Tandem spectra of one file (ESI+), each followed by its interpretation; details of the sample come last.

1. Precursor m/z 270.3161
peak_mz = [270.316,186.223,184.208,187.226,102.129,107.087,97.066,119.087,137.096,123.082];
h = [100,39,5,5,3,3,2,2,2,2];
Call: Ion formula C18H40N+; adduct and structure open. This scan alone may not settle the call. Estimated probability 0.97. Observed at 6.7 min.
Fragment ions: 102.129 C6H16N+ | 184.208 C12H26N+ (C6H14 lost) | 186.223 C12H28N+ (C6H12 lost) | 270.316 precursor

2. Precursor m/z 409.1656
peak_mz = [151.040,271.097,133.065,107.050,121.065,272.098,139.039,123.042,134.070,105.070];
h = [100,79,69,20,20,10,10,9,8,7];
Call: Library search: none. No formula scored well. By mass alone: 105.070 C8H9+. Observed at 5.0 min.

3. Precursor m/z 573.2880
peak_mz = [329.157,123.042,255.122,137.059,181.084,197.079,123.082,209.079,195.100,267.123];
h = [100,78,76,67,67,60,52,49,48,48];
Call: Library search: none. Candidate ion formulas, none certain: C26H46NaO12+, score 0.13. Observed at 9.5 min.

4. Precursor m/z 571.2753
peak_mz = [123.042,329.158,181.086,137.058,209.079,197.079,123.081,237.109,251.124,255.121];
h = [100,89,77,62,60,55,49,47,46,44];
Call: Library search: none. No formula scored well. Observed at 9.6 min.

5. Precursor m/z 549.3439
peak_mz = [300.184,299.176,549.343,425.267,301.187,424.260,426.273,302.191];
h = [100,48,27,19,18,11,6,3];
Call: C32H45N4O4+; most likely C32H44N4O4 as [M+H]+. No structure assigned. This scan alone may not settle the call. Estimated probability 0.88. Observed at 5.1 min.
Fragment ions: 299.176 C18H23N2O2+ | 300.184 C18H24N2O2+• | 424.260 C25H34N3O3+ | 425.267 C25H35N3O3+• | 549.343 precursor

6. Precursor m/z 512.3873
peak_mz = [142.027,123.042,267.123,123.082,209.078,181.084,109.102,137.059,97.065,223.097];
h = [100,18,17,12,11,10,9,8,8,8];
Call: Tentative composition C29H55NO4P+. Estimated probability 0.67. Observed at 8.5 min.
Possible structures for C29H54NO4P [M+H]+ (probability): CC(C)CCCC(C)C1CCC2C3CCC4CC(OP(=O)(O)OCCN)CCC4(C)C3CCC12C (in silico) (0.13) | CC(C)CCCC(C)C1CCC2C3CCC4CC(NCCOP(=O)(O)O)CCC4(C)C3CCC12C (in silico) (0.03) | not listed (0.84)
Fragment ions: 97.065 C6H9O+ | 109.102 C8H13+ | 142.027 C2H9NO4P+

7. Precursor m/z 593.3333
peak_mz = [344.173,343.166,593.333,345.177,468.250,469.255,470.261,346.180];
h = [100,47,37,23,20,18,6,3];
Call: C33H45N4O6+; most likely C33H44N4O6 as [M+H]+. No structure assigned. Class: Tetrapyrroles and derivatives. Estimated probability 0.74. Observed at 4.7 min.
Possible structures for C33H44N4O6 [M+H]+ (probability): CCC1=C(C)C(Cc2[nH]c(C=C3N=C(CC4NC(=O)C(C)C4CC)C(C)=C3CCC(=O)O)c(CCC(=O)O)c2C)NC1=O (in silico) (0.16) | not listed (0.84)
Fragment ions: 343.166 C19H23N2O4+ | 344.173 C19H24N2O4+• | 468.250 C26H34N3O5+ | 593.333 precursor

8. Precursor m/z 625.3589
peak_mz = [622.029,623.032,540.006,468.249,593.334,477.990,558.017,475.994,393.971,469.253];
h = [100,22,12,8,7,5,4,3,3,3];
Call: Tentative composition C34H49N4O7+. This scan alone may not settle the call. Much of the strong signal is not assigned to this ion. Observed at 4.7 min.

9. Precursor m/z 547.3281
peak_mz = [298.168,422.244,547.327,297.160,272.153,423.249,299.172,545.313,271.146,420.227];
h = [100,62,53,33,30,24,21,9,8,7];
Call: Tentative composition C32H43N4O4+. This scan alone may not settle the call. Estimated probability 0.67. Observed at 4.9 min.
Fragment ions: 271.146 C16H19N2O2+ | 272.153 C16H20N2O2+• | 297.160 C18H21N2O2+ | 298.168 C18H22N2O2+• | 420.227 C25H30N3O3+ | 422.244 C25H32N3O3+ | 547.327 precursor

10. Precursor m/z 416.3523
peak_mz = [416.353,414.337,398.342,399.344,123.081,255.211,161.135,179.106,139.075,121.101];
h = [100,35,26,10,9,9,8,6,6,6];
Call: Ion formula C27H46NO2+; adduct and structure open. Observed at 5.2 min.

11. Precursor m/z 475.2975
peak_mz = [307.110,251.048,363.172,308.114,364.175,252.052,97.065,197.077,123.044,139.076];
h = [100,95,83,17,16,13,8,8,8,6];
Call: C28H44O4P+; most likely C28H43O4P as [M+H]+. No structure assigned. Class: Organic phosphoric acids and derivatives. Estimated probability 0.87. Observed at 8.3 min.
Possible structures for C28H43O4P [M+H]+ (probability): bis(2,4-ditert-butylphenyl) hydrogen phosphate, CC(C)(C)c1ccc(OP(=O)(O)Oc2ccc(C(C)(C)C)cc2C(C)(C)C)c(C(C)(C)C)c1 (0.30) | bis(2,6-ditert-butylphenyl) hydrogen phosphate, CC(C)(C)c1cccc(C(C)(C)C)c1OP(=O)(O)Oc1c(C(C)(C)C)cccc1C(C)(C)C (0.07) | CC(C)(C)CC(C)(C)c1ccc(OP(=O)(O)Oc2ccc(C(C)(C)CC(C)(C)C)cc2)cc1 (0.04) | bis(3,5-ditert-butylphenyl) hydrogen phosphate, CC(C)(C)c1cc(OP(=O)(O)Oc2cc(C(C)(C)C)cc(C(C)(C)C)c2)cc(C(C)(C)C)c1 (0.03) | not listed (0.56)
Fragment ions: 97.065 C6H9O+ | 251.048 C12H12O4P+ | 307.110 C16H20O4P+ | 363.172 C20H28O4P+

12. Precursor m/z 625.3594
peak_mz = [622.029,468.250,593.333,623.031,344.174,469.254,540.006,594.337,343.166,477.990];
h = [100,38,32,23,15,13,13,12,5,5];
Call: Ion formula C34H49N4O7+; adduct and structure open. This scan alone may not settle the call. Much of the strong signal is not assigned to this ion. Observed at 4.7 min.

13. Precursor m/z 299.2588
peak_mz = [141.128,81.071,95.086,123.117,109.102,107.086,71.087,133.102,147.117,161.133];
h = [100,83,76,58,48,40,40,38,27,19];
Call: Tentatively 10-Oxooctadecanoic acid, CCCCCCCCC(=O)CCCCCCCCC(=O)O (C18H34O3, [M+H]+). Estimated probability 0.65. Observed at 7.8 min.
Possible structures for C18H34O3 [M+H]+ (probability): 10-Oxooctadecanoic acid, CCCCCCCCC(=O)CCCCCCCCC(=O)O (0.65) | not listed (0.35)
Fragment ions: 71.087 C5H11+ | 81.071 C6H9+ | 95.086 C7H11+ | 107.086 C8H11+ | 109.102 C8H13+ | 123.117 C9H15+ | 133.102 C10H13+ | 141.128 C9H17O+ | 147.117 C11H15+ | 161.133 C12H17+

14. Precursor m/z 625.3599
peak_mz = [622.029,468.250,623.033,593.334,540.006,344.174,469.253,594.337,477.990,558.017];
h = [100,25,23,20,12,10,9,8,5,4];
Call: Ion formula C34H49N4O7+; adduct and structure open. This scan alone may not settle the call. Much of the strong signal is not assigned to this ion. Observed at 4.7 min.

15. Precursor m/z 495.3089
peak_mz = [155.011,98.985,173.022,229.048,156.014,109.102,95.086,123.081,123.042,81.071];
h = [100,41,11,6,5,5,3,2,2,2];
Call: C24H48O8P+; most likely C24H47O8P as [M+H]+. No structure assigned. Class: Glycerophospholipids. Estimated probability 0.97. Observed at 7.5 min.
Fragment ions: 98.985 H4O4P+ | 109.102 C8H13+ | 155.011 C3H8O5P+ | 173.022 C3H10O6P+ | 229.048 C6H14O7P+

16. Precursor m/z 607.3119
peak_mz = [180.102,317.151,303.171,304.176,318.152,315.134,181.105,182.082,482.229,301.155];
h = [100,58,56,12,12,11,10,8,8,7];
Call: C33H43N4O7+; most likely C33H42N4O7 as [M+H]+. No structure assigned. Class: Tetrapyrroles and derivatives. Estimated probability 0.85. Observed at 4.9 min.
Fragment ions: 180.102 C10H14NO2+ | 182.082 C9H12NO3+ | 301.155 C17H21N2O3+ | 303.171 C17H23N2O3+ | 315.134 C17H19N2O4+ | 317.151 C17H21N2O4+ | 482.229 C26H32N3O6+

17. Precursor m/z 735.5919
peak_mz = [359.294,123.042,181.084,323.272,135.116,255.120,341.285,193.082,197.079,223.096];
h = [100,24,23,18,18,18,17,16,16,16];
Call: Tentative composition C48H79O5+. Observed at 7.4 min.

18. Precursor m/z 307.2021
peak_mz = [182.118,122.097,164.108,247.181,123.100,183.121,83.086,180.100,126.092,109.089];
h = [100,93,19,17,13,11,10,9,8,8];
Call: Tentative composition C17H27N2O3+. Estimated probability 0.51. Observed at 4.9 min.
Fragment ions: 83.086 C6H11+ | 122.097 C8H12N+ | 126.092 C7H12NO+ | 164.108 C10H14NO+ | 182.118 C10H16NO2+ | 247.181 C15H23N2O+ (C2H4O2 lost)

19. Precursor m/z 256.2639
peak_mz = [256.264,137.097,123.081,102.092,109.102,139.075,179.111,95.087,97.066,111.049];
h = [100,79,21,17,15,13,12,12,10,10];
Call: Ion formula C16H34NO+; adduct and structure open. Possibly formed in the source. Observed at 8.3 min.

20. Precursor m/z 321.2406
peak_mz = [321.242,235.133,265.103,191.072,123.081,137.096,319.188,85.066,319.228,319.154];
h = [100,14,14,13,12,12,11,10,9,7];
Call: Tentatively 10-Oxooctadecanoic acid, CCCCCCCCC(=O)CCCCCCCCC(=O)O (C18H34O3, [M+Na]+). Class: Fatty Acyls. This ion alone may not settle the call. Estimated probability 0.59. Observed at 7.8 min.
Fragment ions: 85.066 C5H9O+ | 137.096 C9H13O+ | 235.133 C12H20NaO3+ (C6H14 lost) | 321.242 precursor

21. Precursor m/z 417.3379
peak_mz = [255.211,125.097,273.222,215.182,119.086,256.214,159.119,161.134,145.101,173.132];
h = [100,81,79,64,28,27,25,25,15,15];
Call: C27H45O3+; most likely C27H44O3 as [M+H]+. No structure assigned. Estimated probability 0.72. Observed at 6.4 min.
Fragment ions: 119.086 C9H11+ | 125.097 C8H13O+ | 145.101 C11H13+ | 161.134 C12H17+ | 215.182 C16H23+ | 255.211 C19H27+ | 273.222 C19H29O+

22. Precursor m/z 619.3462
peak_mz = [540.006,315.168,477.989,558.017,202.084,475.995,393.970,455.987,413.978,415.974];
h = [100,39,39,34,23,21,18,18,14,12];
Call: Tentative composition C33H48N4NaO6+. This scan alone may not settle the call. Much of the strong signal is not assigned to this ion. Observed at 5.9 min.

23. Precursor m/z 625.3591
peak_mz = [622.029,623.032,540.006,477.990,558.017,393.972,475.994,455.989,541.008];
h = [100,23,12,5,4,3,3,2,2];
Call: Tentative composition C34H49N4O7+. This scan alone may not settle the call. Much of the strong signal is not assigned to this ion. Observed at 4.8 min.

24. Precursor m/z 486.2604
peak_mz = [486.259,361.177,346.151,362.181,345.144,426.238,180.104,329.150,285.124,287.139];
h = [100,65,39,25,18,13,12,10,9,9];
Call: C26H36N3O6+; most likely C26H35N3O6 as [M+H]+. No structure assigned. Estimated probability 0.74. Observed at 5.2 min.
Fragment ions: 180.104 C10H14NO2+ | 285.124 C16H17N2O3+ | 287.139 C16H19N2O3+ | 329.150 C18H21N2O4+ | 345.144 C18H21N2O5+ | 361.177 C19H25N2O5+ | 426.238 C24H32N3O4+ (C2H4O2 lost) | 486.259 precursor

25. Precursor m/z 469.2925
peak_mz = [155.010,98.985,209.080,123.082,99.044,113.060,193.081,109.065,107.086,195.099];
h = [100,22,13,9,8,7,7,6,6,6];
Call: Likely the lipid LPG O-16:1 (C22H45O8P, [M+H]+). Estimated probability 0.72. Observed at 7.3 min.
Fragment ions: 98.985 H4O4P+ | 99.044 C5H7O2+ | 107.086 C8H11+ | 109.065 C7H9O+ | 113.060 C6H9O2+ | 155.010 C3H8O5P+

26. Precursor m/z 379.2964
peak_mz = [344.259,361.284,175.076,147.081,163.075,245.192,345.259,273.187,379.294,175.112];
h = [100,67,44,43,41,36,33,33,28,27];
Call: Tentative composition C22H39N2O3+. Estimated probability 0.54. Observed at 5.4 min.
Fragment ions: 147.081 C10H11O+ | 163.075 C10H11O2+ | 175.076 C11H11O2+ | 175.112 C12H15O+ | 245.192 C17H25O+ | 344.259 C22H34NO2+ (H2O + NH3 lost) | 379.294 precursor

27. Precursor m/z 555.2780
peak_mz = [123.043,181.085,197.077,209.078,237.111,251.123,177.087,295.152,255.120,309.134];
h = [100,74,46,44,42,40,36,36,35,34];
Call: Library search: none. No formula scored well. Observed at 9.5 min.

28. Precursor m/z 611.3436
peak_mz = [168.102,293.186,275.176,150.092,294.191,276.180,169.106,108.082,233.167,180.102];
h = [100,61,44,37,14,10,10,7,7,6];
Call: Tentative composition C33H47N4O7+. Class: Tetrapyrroles and derivatives. Estimated probability 0.85. Observed at 5.3 min.
Fragment ions: 108.082 C7H10N+ | 150.092 C9H12NO+ | 168.102 C9H14NO2+ | 180.102 C10H14NO2+ | 233.167 C14H21N2O+ | 275.176 C16H23N2O2+ | 293.186 C16H25N2O3+

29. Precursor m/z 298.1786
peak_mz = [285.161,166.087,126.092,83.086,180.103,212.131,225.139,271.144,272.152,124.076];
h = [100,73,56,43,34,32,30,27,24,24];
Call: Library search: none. No formula scored well. By mass alone: 83.086 C6H11+. Observed at 4.7 min.

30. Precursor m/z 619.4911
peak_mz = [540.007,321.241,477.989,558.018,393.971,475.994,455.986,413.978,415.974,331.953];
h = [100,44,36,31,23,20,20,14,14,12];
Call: Tentative composition C36H68NaO6+. This scan alone may not settle the call. Much of the strong signal is not assigned to this ion. Observed at 7.8 min.

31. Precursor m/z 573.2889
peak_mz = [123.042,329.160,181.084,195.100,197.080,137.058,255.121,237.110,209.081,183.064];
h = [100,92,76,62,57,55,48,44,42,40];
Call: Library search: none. Candidate ion formulas, none certain: C26H46NaO12+, score 0.14. Observed at 9.5 min.

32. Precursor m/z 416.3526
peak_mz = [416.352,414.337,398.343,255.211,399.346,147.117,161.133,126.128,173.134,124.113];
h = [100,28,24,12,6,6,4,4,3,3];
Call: Tentatively Tomatidine, CC1CCC2(NC1)OC1CC3C4CCC5CC(O)CCC5(C)C4CCC3(C)C1C2C (C27H45NO2, [M+H]+). Estimated probability 0.62. Observed at 5.2 min.
Possible structures for C27H45NO2 [M+H]+ (probability): Tomatidine, CC1CCC2(NC1)OC1CC3C4CCC5CC(O)CCC5(C)C4CCC3(C)C1C2C (0.62) | COC1CCC2C(CCC3C2CCC2(C)C3CC3OC4(CCC(C)CN4)C(C)C32)C1 (0.05) | CC1=C(CCC(C)CN)OC2CC3C4CCC5CC(O)CCC5(C)C4CCC3(C)C12 (0.05) | not listed (0.28)
Fragment ions: 124.113 C8H14N+ | 126.128 C8H16N+ | 147.117 C11H15+ | 161.133 C12H17+ | 173.134 C13H17+ | 255.211 C19H27+ | 398.343 C27H44NO+ (H2O lost) | 416.352 precursor

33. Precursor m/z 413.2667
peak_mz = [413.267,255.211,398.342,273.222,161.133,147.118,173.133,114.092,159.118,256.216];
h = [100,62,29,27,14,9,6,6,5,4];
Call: Tentative composition C24H38NaO4+. This scan alone may not settle the call. Estimated probability 0.79. Observed at 6.2 min.
Possible structures for C24H38O4 [M+Na]+ (probability): litophynin C, C=C1C(O)CC(C(C)C)C2C1C1CC(C)=CCCC(C)(OC(=O)CCC)C2O1 (0.07) | litophynin F, C=C1CC2OC(C3C(C(C)C)CCC(=C)C23)C(C)(OC(=O)CCC)CCC1O (0.05) | not listed (0.88)
Fragment ions: 147.118 C11H15+ | 159.118 C12H15+ | 161.133 C12H17+ | 173.133 C13H17+ | 255.211 C19H27+ | 413.267 precursor

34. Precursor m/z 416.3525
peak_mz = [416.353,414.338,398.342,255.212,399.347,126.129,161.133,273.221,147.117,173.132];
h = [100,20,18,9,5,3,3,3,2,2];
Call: Tentatively Tomatidine, CC1CCC2(NC1)OC1CC3C4CCC5CC(O)CCC5(C)C4CCC3(C)C1C2C (C27H45NO2, [M+H]+). Estimated probability 0.63. Observed at 5.2 min.
Possible structures for C27H45NO2 [M+H]+ (probability): Tomatidine, CC1CCC2(NC1)OC1CC3C4CCC5CC(O)CCC5(C)C4CCC3(C)C1C2C (0.63) | COC1CCC2C(CCC3C2CCC2(C)C3CC3OC4(CCC(C)CN4)C(C)C32)C1 (0.05) | CC1=C(CCC(C)CN)OC2CC3C4CCC5CC(O)CCC5(C)C4CCC3(C)C12 (0.05) | not listed (0.27)
Fragment ions: 126.129 C8H16N+ | 147.117 C11H15+ | 161.133 C12H17+ | 173.132 C13H17+ | 255.212 C19H27+ | 273.221 C19H29O+ | 398.342 C27H44NO+ (H2O lost) | 416.353 precursor

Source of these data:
Source given for the study: Homo sapiens
Acquired on: maXis
Preparation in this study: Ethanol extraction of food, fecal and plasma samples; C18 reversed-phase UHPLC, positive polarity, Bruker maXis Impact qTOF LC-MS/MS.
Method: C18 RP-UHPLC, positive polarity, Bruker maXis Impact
Extract: ethanol
Data set: CIAO C18-LC-MS/MS Positive Polarity
